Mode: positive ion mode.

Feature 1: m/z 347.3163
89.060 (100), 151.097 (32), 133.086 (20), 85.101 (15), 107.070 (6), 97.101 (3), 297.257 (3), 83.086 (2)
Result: [M+H]+ of C20H42O4; probably 2-[2-(2-tetradecoxyethoxy)ethoxy]ethanol, CCCCCCCCCCCCCCOCCOCCOCCO or a near isomer. Class: Organooxygen compounds. Estimated probability 0.72. Eluted at 681 s.
Possible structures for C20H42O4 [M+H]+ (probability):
  2-[2-(2-tetradecoxyethoxy)ethoxy]ethanol, CCCCCCCCCCCCCCOCCOCCOCCO: 0.72
  something else: 0.28
Assigned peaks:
  151.097: C6H15O4+
  107.070: C4H11O3+
  85.101: C6H13+

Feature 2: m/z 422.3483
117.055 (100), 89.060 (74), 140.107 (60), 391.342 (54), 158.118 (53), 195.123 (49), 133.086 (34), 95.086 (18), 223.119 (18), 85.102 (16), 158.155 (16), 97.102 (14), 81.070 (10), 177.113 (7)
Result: Ion formula probably C22H48NO6+. Class: Carboxylic acids and derivatives. Estimated probability 0.77. Eluted at 681 s.
Assigned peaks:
  223.119: C9H19O6+
  195.123: C8H19O5+
  158.155: C9H20NO+
  158.118: C8H16NO2+
  117.055: C5H9O3+
  97.102: C7H13+
  95.086: C7H11+
  85.102: C6H13+
  81.070: C6H9+

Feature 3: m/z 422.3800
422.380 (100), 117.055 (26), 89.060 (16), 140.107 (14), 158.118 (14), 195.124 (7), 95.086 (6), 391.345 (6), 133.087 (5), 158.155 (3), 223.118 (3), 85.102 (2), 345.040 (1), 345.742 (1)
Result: Fragments with one fitting formula: 158.118 C8H16NO2+, 140.107 C8H14NO+, 117.055 C5H9O3+, 95.086 C7H11+, 89.060 C4H9O2+, 85.102 C6H13+. Commonly read as 89.060 (polyethylene glycol unit), though other structures fit. Eluted at 682 s.

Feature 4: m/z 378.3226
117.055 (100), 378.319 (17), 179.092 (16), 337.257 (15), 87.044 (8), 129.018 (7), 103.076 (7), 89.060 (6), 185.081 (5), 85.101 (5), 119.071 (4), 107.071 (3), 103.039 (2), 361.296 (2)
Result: Tentatively methyl 2-[2-(2-tridecoxyethoxy)ethoxy]acetate, CCCCCCCCCCCCCOCCOCCOCC(=O)OC or a related isomer (C20H40O5, [M+NH4]+). Estimated probability 0.53. Eluted at 682 s.
Possible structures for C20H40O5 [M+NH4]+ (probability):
  methyl 2-[2-(2-tridecoxyethoxy)ethoxy]acetate, CCCCCCCCCCCCCOCCOCCOCC(=O)OC: 0.53
  something else: 0.47
Assigned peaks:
  378.319: C20H44NO5+ (precursor)
  179.092: C7H15O5+
  119.071: C5H11O3+
  117.055: C5H9O3+
  103.076: C5H11O2+
  87.044: C4H7O2+
  85.101: C6H13+

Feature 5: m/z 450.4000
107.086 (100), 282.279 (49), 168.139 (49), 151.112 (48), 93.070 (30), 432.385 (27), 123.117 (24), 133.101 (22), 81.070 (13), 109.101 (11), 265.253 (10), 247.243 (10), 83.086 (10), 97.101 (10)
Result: Fragments with one fitting formula: 168.139 C10H18NO+, 151.112 C10H15O+, 123.117 C9H15+, 109.101 C8H13+, 107.086 C8H11+, 97.101 C7H13+, 93.070 C7H9+, 83.086 C6H11+, 81.070 C6H9+. Eluted at 683 s.

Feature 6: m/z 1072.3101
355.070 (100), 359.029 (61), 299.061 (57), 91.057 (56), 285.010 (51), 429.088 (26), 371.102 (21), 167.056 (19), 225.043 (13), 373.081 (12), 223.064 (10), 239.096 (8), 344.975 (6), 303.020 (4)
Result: Reads as siloxane background ion. Estimated probability 0.95. Eluted at 686 s.

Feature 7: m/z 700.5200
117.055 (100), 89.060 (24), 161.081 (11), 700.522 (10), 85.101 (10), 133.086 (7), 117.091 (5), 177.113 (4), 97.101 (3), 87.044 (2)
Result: Fragments with one fitting formula: 161.081 C7H13O4+, 117.055 C5H9O3+, 89.060 C4H9O2+, 85.101 C6H13+. Commonly read as 89.060 (polyethylene glycol unit), though other structures fit. Tentative formulas, best first: C39H76NO5P2+ (90% of fragment height). Eluted at 686 s.

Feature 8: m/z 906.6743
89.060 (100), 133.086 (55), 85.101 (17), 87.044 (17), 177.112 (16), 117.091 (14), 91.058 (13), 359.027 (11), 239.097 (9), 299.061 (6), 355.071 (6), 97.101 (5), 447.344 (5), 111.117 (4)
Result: Ion C45H96NO16+, likely [M+NH4]+ of C45H92O16; structure open. Estimated probability 0.90. Eluted at 687 s.
Possible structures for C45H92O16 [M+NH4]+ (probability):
  CCCCCCCCCCCCCCCOCCOCCOCCOCCOCCOCCOCCOCCOCCOCCOCCOCCOCCOCCOCCO: 0.22
  something else: 0.78
Assigned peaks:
  355.071: C8H19O15+
  299.061: C9H15O11+
  177.112: C8H17O4+
  117.091: C6H13O2+
  111.117: C8H15+
  97.101: C7H13+
  89.060: C4H9O2+
  87.044: C4H7O2+
  85.101: C6H13+

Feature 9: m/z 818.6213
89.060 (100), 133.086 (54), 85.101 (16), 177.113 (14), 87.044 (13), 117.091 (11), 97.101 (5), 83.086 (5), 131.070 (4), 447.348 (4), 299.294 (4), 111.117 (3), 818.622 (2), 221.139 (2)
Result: Tentatively CCCCCCCCCCCCCCCOCCOCCOCCOCCOCCOCCOCCOCCOCCOCCOCCOCCOCCO or a related isomer (C41H84O14, [M+NH4]+). Estimated probability 0.50. Eluted at 687 s.
Possible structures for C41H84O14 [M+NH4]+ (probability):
  CCCCCCCCCCCCCCCOCCOCCOCCOCCOCCOCCOCCOCCOCCOCCOCCOCCOCCO: 0.50
  something else: 0.50
Assigned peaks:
  818.622: C41H88NO14+ (precursor)
  177.113: C8H17O4+
  117.091: C6H13O2+
  97.101: C7H13+
  89.060: C4H9O2+
  87.044: C4H7O2+
  85.101: C6H13+
  83.086: C6H11+

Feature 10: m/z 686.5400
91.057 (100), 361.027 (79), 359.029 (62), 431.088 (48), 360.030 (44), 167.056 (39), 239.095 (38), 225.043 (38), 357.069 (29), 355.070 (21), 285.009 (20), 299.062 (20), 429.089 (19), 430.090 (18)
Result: No annotation. Eluted at 688 s.

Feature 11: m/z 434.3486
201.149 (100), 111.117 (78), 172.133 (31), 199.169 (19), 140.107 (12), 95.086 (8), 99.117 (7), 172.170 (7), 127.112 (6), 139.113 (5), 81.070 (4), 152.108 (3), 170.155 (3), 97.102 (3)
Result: Ion formula probably C23H48NO6+. Estimated probability 0.85. Eluted at 689 s.
Assigned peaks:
  201.149: C11H21O3+
  199.169: C12H23O2+
  172.170: C10H22NO+
  172.133: C9H18NO2+
  139.113: C9H15O+
  127.112: C8H15O+
  111.117: C8H15+
  99.117: C7H15+
  95.086: C7H11+

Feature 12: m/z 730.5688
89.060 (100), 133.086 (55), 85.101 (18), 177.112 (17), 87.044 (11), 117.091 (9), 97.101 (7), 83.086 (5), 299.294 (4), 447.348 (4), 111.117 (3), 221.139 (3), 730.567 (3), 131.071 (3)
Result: Tentatively CCCCCCCCCCCCCCCOCCOCCOCCOCCOCCOCCOCCOCCOCCOCCOCCO or a related isomer (C37H76O12, [M+NH4]+). Class: Organooxygen compounds. Estimated probability 0.52. Eluted at 690 s.
Possible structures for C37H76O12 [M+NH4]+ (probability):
  CCCCCCCCCCCCCCCOCCOCCOCCOCCOCCOCCOCCOCCOCCOCCOCCO: 0.41
  something else: 0.59
Assigned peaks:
  730.567: C37H80NO12+ (precursor)
  299.294: C19H39O2+
  177.112: C8H17O4+
  117.091: C6H13O2+
  97.101: C7H13+
  89.060: C4H9O2+
  87.044: C4H7O2+
  85.101: C6H13+
  83.086: C6H11+

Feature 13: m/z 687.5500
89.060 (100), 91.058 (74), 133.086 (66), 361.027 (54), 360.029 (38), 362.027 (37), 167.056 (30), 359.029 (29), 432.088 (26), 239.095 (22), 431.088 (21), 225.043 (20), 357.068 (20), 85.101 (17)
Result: Fragments with one fitting formula: 89.060 C4H9O2+, 85.101 C6H13+. Commonly read as 89.060 (polyethylene glycol unit), though other structures fit. Eluted at 691 s.

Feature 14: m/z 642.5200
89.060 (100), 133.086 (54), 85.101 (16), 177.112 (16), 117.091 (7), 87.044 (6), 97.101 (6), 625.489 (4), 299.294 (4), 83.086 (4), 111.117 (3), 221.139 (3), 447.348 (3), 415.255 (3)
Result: Fragments with one fitting formula: 117.091 C6H13O2+, 97.101 C7H13+, 89.060 C4H9O2+, 87.044 C4H7O2+, 85.101 C6H13+. Commonly read as 89.060 (polyethylene glycol unit), though other structures fit. Eluted at 691 s.

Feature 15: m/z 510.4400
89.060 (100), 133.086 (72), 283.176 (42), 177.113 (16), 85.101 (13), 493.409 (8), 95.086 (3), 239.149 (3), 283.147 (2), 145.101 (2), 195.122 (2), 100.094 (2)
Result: Fragments with one fitting formula: 89.060 C4H9O2+, 85.101 C6H13+. Commonly read as 89.060 (polyethylene glycol unit), though other structures fit. Eluted at 692 s.

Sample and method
Source given for the study: environmental samples
Acquired on: Q Exactive
Material: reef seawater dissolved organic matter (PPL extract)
Setting: coral reef, Moorea
Extract: solid-phase extraction (PPL)
Data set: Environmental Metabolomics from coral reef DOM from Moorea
